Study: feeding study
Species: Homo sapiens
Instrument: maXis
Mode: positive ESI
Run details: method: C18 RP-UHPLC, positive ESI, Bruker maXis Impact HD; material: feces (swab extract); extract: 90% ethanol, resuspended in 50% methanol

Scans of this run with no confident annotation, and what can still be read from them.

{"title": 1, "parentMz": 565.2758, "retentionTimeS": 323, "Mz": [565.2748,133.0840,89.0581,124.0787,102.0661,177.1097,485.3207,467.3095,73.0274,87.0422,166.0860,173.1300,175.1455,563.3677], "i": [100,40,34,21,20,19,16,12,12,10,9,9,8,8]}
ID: Precursor loses SO3 to 485.3207. Low-mass fragments fit 89.0581 C4H9O2+, 87.0422 C4H7O2+, 73.0274 C3H5O2+. Commonly read as 89.0581 (polyethylene glycol unit), though other structures fit.

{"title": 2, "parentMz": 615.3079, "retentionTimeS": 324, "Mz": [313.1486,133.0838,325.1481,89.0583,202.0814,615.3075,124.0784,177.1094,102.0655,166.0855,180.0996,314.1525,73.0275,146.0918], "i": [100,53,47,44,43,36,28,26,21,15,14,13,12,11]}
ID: Ion C33H44N4NaO6+, likely [M+Na]+ of C33H44N4O6; structure open. This scan alone may not settle the call.
Peak assignments: 73.0275: C3H5O2+; 102.0655: C3H8N3O+; 166.0855: C9H12NO2+; 615.3075: precursor
Possible structures for C33H44N4O6 [M+Na]+ (probability): 38% Urobilinogen, CCC1=C(C)C(Cc2[nH]c(Cc3[nH]c(CC4NC(=O)C(C)=C4CC)c(C)c3CCC(=O)O)c(CCC(=O)O)c2C)NC1=O; 7% CCC1=C(C)C(Cc2[nH]c(Cc3[nH]c(CC4NC(=O)C(CC)=C4C)c(C)c3CCC(=O)O)c(CCC(=O)O)c2C)NC1=O; 55% not listed

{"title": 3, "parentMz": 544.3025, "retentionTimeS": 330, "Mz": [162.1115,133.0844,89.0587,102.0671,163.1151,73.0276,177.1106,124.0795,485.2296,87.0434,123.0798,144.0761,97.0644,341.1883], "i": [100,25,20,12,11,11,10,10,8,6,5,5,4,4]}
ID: Low-mass fragments fit 89.0587 C4H9O2+, 87.0434 C4H7O2+, 73.0276 C3H5O2+. Commonly read as 89.0587 (polyethylene glycol unit), though other structures fit.

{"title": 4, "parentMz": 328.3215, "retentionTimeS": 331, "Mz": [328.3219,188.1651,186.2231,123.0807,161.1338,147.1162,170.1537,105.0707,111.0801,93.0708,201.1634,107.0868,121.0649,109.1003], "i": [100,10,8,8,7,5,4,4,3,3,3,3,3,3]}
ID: Ion C20H42NO2+, likely [M]+ of C20H42NO2; structure open. This scan alone may not settle the call.
Peak assignments: 93.0708: C7H9+; 105.0707: C8H9+; 107.0868: C8H11+; 109.1003: C8H13+; 111.0801: C7H11O+; 147.1162: C11H15+ (loss of C9H27NO2); 161.1338: C12H17+ (loss of C8H25NO2); 170.1537: C10H20NO+ (loss of C10H22O); 186.2231: C12H28N+ (loss of C8H14O2); 188.1651: C10H22NO2+ (loss of C10H20); 328.3219: precursor
Possible structures for C20H41NO2 [M]+ (probability): 16% 8-[decyl(dimethyl)azaniumyl]octanoate, CCCCCCCCCC[N+](C)(C)CCCCCCCC(=O)[O-]; 84% not listed

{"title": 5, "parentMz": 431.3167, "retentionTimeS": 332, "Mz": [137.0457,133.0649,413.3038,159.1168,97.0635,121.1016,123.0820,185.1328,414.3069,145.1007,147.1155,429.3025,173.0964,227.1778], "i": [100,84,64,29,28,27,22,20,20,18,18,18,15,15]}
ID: Best ion formula, uncertain: C27H43O4+.
Peak assignments: 97.0635: C6H9O+; 121.1016: C9H13+; 133.0649: C9H9O+; 145.1007: C11H13+; 147.1155: C11H15+; 159.1168: C12H15+; 173.0964: C12H13O+; 185.1328: C14H17+; 227.1778: C17H23+; 413.3038: C27H41O3+ (loss of H2O)

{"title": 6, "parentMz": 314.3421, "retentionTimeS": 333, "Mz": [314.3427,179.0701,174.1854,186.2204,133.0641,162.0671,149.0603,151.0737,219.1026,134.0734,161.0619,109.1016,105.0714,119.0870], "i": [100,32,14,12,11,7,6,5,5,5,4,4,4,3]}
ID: Best ion formula, uncertain: C20H44NO+. This scan alone may not settle the call.

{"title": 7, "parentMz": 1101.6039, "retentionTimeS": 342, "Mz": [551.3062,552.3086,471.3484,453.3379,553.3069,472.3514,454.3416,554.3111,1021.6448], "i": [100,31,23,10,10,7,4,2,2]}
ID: Ion formula C60H93O14S2+; adduct and structure open. This ion alone may not settle the call. Some main peaks are unassigned, so the spectrum may be mixed.

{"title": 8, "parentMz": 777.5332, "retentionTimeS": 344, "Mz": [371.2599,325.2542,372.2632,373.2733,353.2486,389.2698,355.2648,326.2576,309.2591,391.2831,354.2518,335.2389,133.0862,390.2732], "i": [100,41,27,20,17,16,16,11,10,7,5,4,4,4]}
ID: Best ion formula, uncertain: C48H73O8+. This ion alone may not settle the call.
Peak assignments: 309.2591: C23H33+; 325.2542: C23H33O+; 355.2648: C24H35O2+; 371.2599: C24H35O3+; 373.2733: C24H37O3+; 389.2698: C24H37O4+; 391.2831: C24H39O4+

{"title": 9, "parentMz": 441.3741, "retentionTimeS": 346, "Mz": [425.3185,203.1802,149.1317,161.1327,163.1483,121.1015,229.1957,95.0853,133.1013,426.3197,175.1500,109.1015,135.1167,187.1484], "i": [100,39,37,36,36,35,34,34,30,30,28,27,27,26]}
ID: Ion formula C30H49O2+; adduct and structure open.
Peak assignments: 95.0853: C7H11+; 109.1015: C8H13+; 121.1015: C9H13+; 133.1013: C10H13+; 135.1167: C10H15+; 149.1317: C11H17+; 161.1327: C12H17+; 163.1483: C12H19+; 187.1484: C14H19+; 203.1802: C15H23+; 229.1957: C17H25+

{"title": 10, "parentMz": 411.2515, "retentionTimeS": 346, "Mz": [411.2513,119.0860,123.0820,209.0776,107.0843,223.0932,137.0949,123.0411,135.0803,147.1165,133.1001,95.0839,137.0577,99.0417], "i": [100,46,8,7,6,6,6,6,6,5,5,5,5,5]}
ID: Best ion formula, uncertain: C24H36NaO4+. This ion alone may not settle the call.
Peak assignments: 99.0417: C3H8NaO2+; 119.0860: C9H11+; 123.0411: C5H8NaO2+; 135.0803: C9H11O+; 147.1165: C11H15+; 209.0776: C9H14NaO4+; 223.0932: C10H16NaO4+ (loss of C14H20); 411.2513: precursor

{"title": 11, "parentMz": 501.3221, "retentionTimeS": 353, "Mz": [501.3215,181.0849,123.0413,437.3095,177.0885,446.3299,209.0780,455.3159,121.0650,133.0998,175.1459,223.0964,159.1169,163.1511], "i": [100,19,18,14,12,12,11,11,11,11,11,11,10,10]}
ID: Best ion formula, uncertain: C30H45O6+.
Peak assignments: 121.0650: C8H9O+; 133.0998: C10H13+; 159.1169: C12H15+; 175.1459: C13H19+; 177.0885: C11H13O2+; 181.0849: C10H13O3+; 209.0780: C11H13O4+; 223.0964: C12H15O4+; 455.3159: C29H43O4+ (loss of CH2O2); 501.3215: precursor

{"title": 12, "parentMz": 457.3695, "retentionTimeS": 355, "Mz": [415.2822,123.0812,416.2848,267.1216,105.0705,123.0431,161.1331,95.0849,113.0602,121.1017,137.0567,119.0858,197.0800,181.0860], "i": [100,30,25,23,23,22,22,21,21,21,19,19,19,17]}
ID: Best ion formula, uncertain: C30H49O3+.
Peak assignments: 95.0849: C7H11+; 105.0705: C8H9+; 113.0602: C6H9O2+; 119.0858: C9H11+; 121.1017: C9H13+; 123.0431: C7H7O2+; 161.1331: C12H17+; 181.0860: C10H13O3+

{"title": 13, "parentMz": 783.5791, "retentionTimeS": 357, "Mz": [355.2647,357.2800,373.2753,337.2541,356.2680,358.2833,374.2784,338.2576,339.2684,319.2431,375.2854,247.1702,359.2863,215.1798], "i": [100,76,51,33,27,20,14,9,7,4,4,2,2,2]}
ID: Tentatively CC(CCC(=O)O)C1CCC2C3C(O)CC4CC(OC(=O)CCC(C)C5CCC6C7C(O)CC8CC(O)CCC8(C)C7CC(O)C56C)CCC4(C)C3CCC12C or a related isomer (C48H78O8, [M+H]+).
Peak assignments: 319.2431: C24H31+; 339.2684: C24H35O+; 355.2647: C24H35O2+; 357.2800: C24H37O2+; 373.2753: C24H37O3+
Possible structures for C48H78O8 [M+H]+ (probability): 21% CC(CCC(=O)O)C1CCC2C3C(O)CC4CC(OC(=O)CCC(C)C5CCC6C7C(O)CC8CC(O)CCC8(C)C7CC(O)C56C)CCC4(C)C3CCC12C; 10% CC(CCC(=O)OC1CCC2(C)C(C1)CC(O)C1C2CC(O)C2(C)C(C(C)CCC(=O)O)CCC12)C1CCC2C3CCC4CC(O)CCC4(C)C3CC(O)C12C; 7% CC(CCC(=O)OC1CCC2(C)C(C1)CC(O)C1C2CC(O)C2(C)C(C(C)CCC(=O)O)CCC12)C1CCC2C3C(O)CC4CC(O)CCC4(C)C3CCC12C; 62% not listed

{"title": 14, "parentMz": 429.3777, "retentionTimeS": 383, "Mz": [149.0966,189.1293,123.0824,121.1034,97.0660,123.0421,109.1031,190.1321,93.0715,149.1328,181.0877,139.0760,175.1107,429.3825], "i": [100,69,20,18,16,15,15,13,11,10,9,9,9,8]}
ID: Best ion formula, uncertain: C29H49O2+. This scan alone may not settle the call.
Peak assignments: 93.0715: C7H9+; 97.0660: C6H9O+; 123.0421: C7H7O2+; 139.0760: C8H11O2+; 149.0966: C10H13O+; 149.1328: C11H17+; 175.1107: C12H15O+
Possible structures for C29H48O2 [M+H]+ (probability): 6% CC(C)=CCCC(C)CCCC(C)CCCC1(C)CCc2c(C)c(O)c(C)c(C)c2O1; 4% Cc1cc(C)c2c(c1C)OC(C)(CCCC(C)CCCC(C)CCCC1(C)CO1)CC2 (in silico); 90% not listed

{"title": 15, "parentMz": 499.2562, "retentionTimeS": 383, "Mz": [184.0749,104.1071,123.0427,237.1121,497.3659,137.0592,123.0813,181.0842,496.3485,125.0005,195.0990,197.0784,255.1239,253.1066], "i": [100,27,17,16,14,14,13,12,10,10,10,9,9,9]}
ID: Low-mass fragments fit 104.1071 C5H14NO+. Commonly read as 104.1071 (choline), though other structures fit.

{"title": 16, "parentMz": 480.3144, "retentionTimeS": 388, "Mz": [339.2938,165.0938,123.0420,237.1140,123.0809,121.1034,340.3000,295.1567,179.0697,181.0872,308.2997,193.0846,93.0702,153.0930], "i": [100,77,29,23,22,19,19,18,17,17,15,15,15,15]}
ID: Ion formula C23H47NO7P+; adduct and structure open. This scan alone may not settle the call.

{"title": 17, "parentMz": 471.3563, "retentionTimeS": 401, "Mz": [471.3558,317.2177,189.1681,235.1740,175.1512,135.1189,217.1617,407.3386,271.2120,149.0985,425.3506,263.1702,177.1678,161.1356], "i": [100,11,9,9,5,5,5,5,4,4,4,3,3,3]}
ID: Precursor loses CH2O2 to 425.3506, CH2O2 + H2O to 407.3386.

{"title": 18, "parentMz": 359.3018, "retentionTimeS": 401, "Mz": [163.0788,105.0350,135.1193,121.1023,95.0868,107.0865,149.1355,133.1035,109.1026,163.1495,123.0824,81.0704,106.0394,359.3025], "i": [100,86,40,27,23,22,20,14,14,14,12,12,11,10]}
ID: Low-mass fragments fit 163.1495 C12H19+, 121.1023 C9H13+, 109.1026 C8H13+, 107.0865 C8H11+, 95.0868 C7H11+, 81.0704 C6H9+.

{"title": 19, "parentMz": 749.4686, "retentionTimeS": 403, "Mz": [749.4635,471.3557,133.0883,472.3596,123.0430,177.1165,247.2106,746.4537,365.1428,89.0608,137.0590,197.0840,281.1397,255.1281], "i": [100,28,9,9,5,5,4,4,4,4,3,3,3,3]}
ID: Low-mass fragments fit 89.0608 C4H9O2+.

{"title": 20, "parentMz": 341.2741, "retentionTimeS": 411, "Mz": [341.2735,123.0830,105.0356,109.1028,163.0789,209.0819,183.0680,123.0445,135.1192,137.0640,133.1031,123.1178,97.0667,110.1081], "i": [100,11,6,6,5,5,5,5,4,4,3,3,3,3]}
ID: Low-mass fragments fit 123.1178 C9H15+, 109.1028 C8H13+.

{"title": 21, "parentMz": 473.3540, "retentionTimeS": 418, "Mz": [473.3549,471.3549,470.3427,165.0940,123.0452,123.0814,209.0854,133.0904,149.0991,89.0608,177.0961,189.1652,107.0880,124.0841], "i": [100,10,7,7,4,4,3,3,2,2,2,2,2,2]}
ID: Low-mass fragments fit 89.0608 C4H9O2+. Commonly read as 89.0608 (polyethylene glycol unit), though other structures fit.

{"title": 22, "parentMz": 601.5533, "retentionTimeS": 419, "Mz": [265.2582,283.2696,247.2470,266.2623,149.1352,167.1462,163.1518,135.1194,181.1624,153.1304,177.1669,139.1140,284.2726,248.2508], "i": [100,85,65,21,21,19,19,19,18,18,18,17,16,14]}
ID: No confident match or formula.

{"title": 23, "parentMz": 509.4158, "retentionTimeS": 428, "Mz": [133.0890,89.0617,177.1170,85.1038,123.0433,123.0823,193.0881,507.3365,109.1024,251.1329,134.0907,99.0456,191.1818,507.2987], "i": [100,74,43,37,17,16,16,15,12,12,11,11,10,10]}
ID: Low-mass fragments fit 109.1024 C8H13+, 99.0456 C5H7O2+.

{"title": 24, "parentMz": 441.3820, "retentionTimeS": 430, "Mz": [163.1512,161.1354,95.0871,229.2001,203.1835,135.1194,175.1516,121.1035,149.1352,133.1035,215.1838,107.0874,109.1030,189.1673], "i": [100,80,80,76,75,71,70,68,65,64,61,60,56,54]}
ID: Low-mass fragments fit 95.0871 C7H11+.

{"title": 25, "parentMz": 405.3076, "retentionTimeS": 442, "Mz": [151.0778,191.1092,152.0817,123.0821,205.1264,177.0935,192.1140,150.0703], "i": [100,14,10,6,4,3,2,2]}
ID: Best ion formula, uncertain: C27H42NaO+. This ion alone may not settle the call. Some main peaks are unassigned, so the spectrum may be mixed.

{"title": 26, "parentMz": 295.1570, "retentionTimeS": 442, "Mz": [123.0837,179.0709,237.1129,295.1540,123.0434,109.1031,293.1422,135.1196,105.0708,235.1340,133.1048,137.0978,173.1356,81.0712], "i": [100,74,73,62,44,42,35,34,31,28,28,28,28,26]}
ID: Precursor loses C2H4O2 to 235.1340, C6H10O5 to 133.1048. Low-mass fragments fit 81.0712 C6H9+.

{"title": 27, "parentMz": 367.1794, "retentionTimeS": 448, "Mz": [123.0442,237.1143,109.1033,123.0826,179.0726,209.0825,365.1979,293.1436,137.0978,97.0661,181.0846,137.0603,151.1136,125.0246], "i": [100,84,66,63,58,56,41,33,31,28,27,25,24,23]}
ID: Best ion formula, uncertain: C19H27O7+. This scan alone may not settle the call.

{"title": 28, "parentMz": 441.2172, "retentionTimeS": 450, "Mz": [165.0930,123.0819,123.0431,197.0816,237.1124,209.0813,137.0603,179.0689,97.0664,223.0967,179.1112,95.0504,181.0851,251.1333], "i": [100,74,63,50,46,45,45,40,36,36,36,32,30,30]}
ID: Low-mass fragments fit 97.0664 C6H9O+.

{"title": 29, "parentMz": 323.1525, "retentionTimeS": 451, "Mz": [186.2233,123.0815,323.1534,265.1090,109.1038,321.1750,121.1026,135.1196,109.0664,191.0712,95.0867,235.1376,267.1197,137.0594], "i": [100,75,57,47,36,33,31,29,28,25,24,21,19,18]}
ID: Low-mass fragments fit 121.1026 C9H13+, 109.0664 C7H9O+, 95.0867 C7H11+.
